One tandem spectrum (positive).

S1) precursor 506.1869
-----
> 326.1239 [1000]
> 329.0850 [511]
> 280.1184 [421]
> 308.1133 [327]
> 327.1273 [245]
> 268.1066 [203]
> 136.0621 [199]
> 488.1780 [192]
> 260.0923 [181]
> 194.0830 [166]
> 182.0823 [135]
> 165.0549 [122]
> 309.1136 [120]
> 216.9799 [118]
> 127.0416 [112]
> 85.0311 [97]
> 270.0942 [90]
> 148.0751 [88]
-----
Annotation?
Ion formula probably C21H32NO13+. Estimated probability 0.86. It comes off at 36 s.
Possible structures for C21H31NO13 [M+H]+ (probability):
NC(Cc1ccc(O)cc1)C(=O)OC1C(OC2(CO)OC(CO)C(O)C2O)OC(CO)C(O)C1O (0.10)
something else (0.90)
Assigned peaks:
127.0416 C9H5N+•
136.0621 C4H10NO4+
165.0549 C9H9O3+
182.0823 C9H12NO3+
194.0830 C10H12NO3+
260.0923 C14H14NO4+
280.1184 C14H18NO5+
308.1133 C15H18NO6+ loss of C6H14O7
309.1136 C19H17O4+ loss of C2H15NO9
326.1239 C15H20NO7+ loss of C6H12O6
488.1780 C21H30NO12+ loss of H2O

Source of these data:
Source given for the study: food metagenome
Acquired on: maXis
Preparation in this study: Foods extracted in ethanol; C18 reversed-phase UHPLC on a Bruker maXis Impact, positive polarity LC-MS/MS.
Extract: ethanol
Method: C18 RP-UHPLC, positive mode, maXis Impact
Dose: 10x dilution
Material: food
Project: FOOD Project - Plate 1
